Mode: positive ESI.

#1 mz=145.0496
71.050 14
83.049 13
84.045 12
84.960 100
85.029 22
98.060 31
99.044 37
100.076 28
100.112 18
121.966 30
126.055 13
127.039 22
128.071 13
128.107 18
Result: Composition C6H9O4+; not identified further. A better scan would help confirm this. Some main peaks are unassigned, so the spectrum may be mixed. tR 2.6 min.

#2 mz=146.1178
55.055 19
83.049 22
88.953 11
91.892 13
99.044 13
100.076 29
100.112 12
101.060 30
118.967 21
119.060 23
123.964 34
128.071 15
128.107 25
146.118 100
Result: Composition C7H16NO2+; not identified further. tR 2.6 min.

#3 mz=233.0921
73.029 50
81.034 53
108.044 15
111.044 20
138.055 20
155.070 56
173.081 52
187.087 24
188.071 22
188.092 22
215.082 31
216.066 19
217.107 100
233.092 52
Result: Composition C12H13N2O3+; not identified further. Estimated probability 0.97. tR 2.6 min.
Assigned peaks: 233.092 = C12H13N2O3+ precursor | 216.066 = C12H10NO3+ (loss of NH3) | 215.082 = C12H11N2O2+ (loss of H2O) | 188.071 = C11H10NO2+ (loss of CH3NO) | 187.087 = C11H11N2O+ (loss of CH2O2) | 155.070 = C8H11O3+ (loss of C4H2N2) | 138.055 = C7H8NO2+ (loss of C5H5NO) | 111.044 = C6H7O2+ | 108.044 = C6H6NO+ | 81.034 = C5H5O+ | 73.029 = C3H5O2+

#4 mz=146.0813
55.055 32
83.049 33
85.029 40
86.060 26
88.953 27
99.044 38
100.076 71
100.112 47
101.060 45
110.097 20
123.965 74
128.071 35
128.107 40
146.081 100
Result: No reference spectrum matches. No formula scored well. Neutral losses: H2O to 128.071, CH3NO to 101.060, CH2O2 to 100.076, C2H4O2 to 86.060. Low-mass fragments fit 128.071 C6H10NO2+, 101.060 C5H9O2+, 100.076 C5H10NO+, 99.044 C5H7O2+, 86.060 C4H8NO+, 85.029 C4H5O2+, 83.049 C5H7O+, 55.055 C4H7+. tR 2.6 min.

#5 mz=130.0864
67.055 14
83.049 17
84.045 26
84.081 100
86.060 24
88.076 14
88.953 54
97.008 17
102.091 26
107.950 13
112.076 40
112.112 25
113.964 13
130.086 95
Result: Ion C6H12NO2+, likely [M+H]+ of C6H11NO2; structure open. Estimated probability 0.81. tR 2.6 min.
Assigned peaks: 130.086 = C6H12NO2+ precursor | 112.076 = C6H10NO+ (loss of H2O) | 102.091 = C5H12NO+ (loss of CO) | 88.076 = C4H10NO+ (loss of C2H2O) | 86.060 = C4H8NO+ (loss of C2H4O) | 84.081 = C5H10N+ (loss of CH2O2) | 84.045 = C4H6NO+ (loss of C2H6O) | 83.049 = C5H7O+ (loss of CH5NO) | 67.055 = C5H7+ (loss of CH5NO2)

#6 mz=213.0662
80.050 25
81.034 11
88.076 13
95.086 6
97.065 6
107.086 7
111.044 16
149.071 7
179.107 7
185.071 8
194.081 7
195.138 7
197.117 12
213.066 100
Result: Ion C12H9N2O2+, likely [M+H]+ of C12H8N2O2; structure open. tR 2.7 min.

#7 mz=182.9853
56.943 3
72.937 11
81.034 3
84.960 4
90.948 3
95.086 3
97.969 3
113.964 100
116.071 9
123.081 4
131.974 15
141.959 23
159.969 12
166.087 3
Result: Reads as inorganic or metal-containing ion. Estimated probability 0.80. tR 2.7 min.

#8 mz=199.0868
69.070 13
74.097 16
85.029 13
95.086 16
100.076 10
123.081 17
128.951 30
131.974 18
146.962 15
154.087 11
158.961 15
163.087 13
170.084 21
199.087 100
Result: Ion formula probably C12H11N2O+. A better scan would help confirm this. tR 2.7 min.

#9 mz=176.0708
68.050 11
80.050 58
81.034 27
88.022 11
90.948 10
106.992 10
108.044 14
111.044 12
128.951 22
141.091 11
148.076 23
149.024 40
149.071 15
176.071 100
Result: Ion formula probably C10H10NO2+. tR 2.8 min.

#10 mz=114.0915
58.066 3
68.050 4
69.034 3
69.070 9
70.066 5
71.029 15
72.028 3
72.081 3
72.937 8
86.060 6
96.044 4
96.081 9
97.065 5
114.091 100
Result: Ion C6H12NO+, likely [M+H]+ of C6H11NO; structure open. Estimated probability 0.76. tR 2.8 min.
Assigned peaks: 114.091 = C6H12NO+ precursor | 97.065 = C6H9O+ (loss of NH3) | 96.081 = C6H10N+ (loss of H2O) | 86.060 = C4H8NO+ (loss of C2H4) | 72.081 = C4H10N+ (loss of C2H2O) | 70.066 = C4H8N+ (loss of C2H4O) | 69.070 = C5H9+ (loss of CH3NO) | 69.034 = C4H5O+ (loss of C2H7N) | 68.050 = C4H6N+ (loss of C2H6O) | 58.066 = C3H8N+ (loss of C3H4O)
Possible structures for C6H11NO [M+H]+ (probability): Caprolactam, OC1=NCCCCC1 (0.12) | 3-iminohexan-2-one, CCCC(=N)C(C)=O (0.05) | something else (0.83)

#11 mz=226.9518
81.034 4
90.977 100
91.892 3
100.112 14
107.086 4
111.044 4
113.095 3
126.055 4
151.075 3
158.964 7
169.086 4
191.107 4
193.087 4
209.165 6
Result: Likely salt cluster ion: C3H3O6Na4+. Estimated probability 0.97. tR 2.8 min.

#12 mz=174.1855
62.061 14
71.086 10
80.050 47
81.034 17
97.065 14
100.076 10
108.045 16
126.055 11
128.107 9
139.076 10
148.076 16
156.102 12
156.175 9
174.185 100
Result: Ion C10H24NO+, likely [M+H]+ of C10H23NO; structure open. tR 2.9 min.

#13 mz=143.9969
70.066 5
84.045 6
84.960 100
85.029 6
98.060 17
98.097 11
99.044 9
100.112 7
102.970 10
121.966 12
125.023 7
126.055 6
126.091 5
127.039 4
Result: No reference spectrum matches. No formula scored well. tR 2.9 min.

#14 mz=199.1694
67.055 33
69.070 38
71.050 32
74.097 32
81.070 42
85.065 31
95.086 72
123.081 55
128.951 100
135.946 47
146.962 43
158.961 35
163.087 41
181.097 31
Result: Ion formula probably C12H23O2+. tR 2.9 min.

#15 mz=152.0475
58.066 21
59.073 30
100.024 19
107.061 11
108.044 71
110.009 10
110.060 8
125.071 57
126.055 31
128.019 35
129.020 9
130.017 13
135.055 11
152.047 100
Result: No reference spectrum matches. No formula scored well. Low-mass fragments fit 108.044 C6H6NO+, 58.066 C3H8N+. tR 3.0 min.

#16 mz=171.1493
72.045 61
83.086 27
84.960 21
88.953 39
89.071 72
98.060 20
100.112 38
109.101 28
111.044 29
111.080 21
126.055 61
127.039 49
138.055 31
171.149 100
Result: Ion C9H19N2O+, likely [M+H]+ of C9H18N2O; structure open. tR 3.0 min.

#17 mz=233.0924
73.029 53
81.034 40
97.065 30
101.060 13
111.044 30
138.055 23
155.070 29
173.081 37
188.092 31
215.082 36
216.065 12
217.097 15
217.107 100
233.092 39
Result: Composition C12H13N2O3+; not identified further. Estimated probability 0.97. tR 3.0 min.
Assigned peaks: 233.092 = C12H13N2O3+ precursor | 216.065 = C12H10NO3+ (loss of NH3) | 215.082 = C12H11N2O2+ (loss of H2O) | 155.070 = C8H11O3+ (loss of C4H2N2) | 138.055 = C7H8NO2+ (loss of C5H5NO) | 111.044 = C6H7O2+ | 101.060 = C5H9O2+ | 97.065 = C6H9O+ | 81.034 = C5H5O+ | 73.029 = C3H5O2+

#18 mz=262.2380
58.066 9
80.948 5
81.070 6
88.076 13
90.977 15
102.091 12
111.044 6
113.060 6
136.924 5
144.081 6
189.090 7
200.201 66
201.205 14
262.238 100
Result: Tentatively 2-[2-(2-hydroxyethoxy)ethyl-octylamino]ethanol, CCCCCCCCN(CCO)CCOCCO (C14H31NO3, [M+H]+). Estimated probability 0.64. tR 3.0 min.
Assigned peaks: 262.238 = C14H32NO3+ precursor | 200.201 = C12H26NO+ (loss of C2H6O2) | 113.060 = C6H9O2+ | 102.091 = C5H12NO+ | 88.076 = C4H10NO+ | 81.070 = C6H9+ | 58.066 = C3H8N+
Possible structures for C14H31NO3 [M+H]+ (probability): 2-[2-(2-hydroxyethoxy)ethyl-octylamino]ethanol, CCCCCCCCN(CCO)CCOCCO (0.64) | something else (0.36)

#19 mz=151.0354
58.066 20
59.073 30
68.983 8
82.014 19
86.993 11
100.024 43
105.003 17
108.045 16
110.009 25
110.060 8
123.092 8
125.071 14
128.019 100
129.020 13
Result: Likely magnesium adduct ion: MgC5H7N2O2+. A better scan would help confirm this. Estimated probability 0.77. tR 3.0 min.

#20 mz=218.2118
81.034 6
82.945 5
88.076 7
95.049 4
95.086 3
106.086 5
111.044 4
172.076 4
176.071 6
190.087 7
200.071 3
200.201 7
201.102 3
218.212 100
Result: Ion formula probably C12H28NO2+. tR 3.0 min.

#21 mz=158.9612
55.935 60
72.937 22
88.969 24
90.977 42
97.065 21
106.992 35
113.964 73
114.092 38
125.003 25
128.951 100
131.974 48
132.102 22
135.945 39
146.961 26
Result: Reads as inorganic or metal-containing ion. Estimated probability 0.80. tR 3.0 min.

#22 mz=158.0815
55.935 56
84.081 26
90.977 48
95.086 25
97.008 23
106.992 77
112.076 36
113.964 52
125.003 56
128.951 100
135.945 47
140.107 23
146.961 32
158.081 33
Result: Ion formula probably C7H12NO3+. Some main peaks are unassigned, so the spectrum may be mixed. tR 3.1 min.

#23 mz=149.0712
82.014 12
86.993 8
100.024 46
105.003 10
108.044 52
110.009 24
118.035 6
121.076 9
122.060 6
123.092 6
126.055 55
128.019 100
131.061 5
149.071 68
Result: Ion formula probably C8H9N2O+. A better scan would help confirm this. Some main peaks are unassigned, so the spectrum may be mixed. tR 3.1 min.

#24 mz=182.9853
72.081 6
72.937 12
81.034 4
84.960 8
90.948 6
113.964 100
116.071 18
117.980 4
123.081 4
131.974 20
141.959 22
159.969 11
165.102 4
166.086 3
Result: Reads as inorganic or metal-containing ion. Estimated probability 0.80. tR 3.2 min.

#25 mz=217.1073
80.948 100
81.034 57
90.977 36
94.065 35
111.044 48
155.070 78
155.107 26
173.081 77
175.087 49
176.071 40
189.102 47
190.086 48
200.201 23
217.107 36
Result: Ion formula probably C10H17O5+. A better scan would help confirm this. tR 3.3 min.

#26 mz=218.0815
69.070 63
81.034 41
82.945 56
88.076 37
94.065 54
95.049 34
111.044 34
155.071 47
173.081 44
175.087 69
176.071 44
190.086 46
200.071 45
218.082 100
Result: Ion formula probably C12H12NO3+. tR 3.3 min.

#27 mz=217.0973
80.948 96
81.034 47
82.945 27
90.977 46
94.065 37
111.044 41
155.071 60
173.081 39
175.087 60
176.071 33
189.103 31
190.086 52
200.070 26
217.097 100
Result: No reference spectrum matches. No formula scored well. Neutral losses: NH3 to 200.070, HCN to 190.086, CO to 189.103, C2H2O to 175.087. Low-mass fragments fit 111.044 C6H7O2+, 94.065 C6H8N+, 81.034 C5H5O+. tR 3.3 min.

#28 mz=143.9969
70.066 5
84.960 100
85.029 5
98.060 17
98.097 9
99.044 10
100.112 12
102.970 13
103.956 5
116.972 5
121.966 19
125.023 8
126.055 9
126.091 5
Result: Reads as inorganic or metal-containing ion. A better scan would help confirm this. Estimated probability 0.78. tR 3.3 min.

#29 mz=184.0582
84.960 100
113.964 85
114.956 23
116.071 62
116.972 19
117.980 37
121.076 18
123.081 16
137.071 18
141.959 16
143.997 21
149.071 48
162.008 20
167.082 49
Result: Ion formula probably C6H11NNaO4+. A better scan would help confirm this. Some main peaks are unassigned, so the spectrum may be mixed. tR 3.3 min.

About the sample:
Mass spectrometer: Q Exactive
Method: no injection blank
Run type: blank
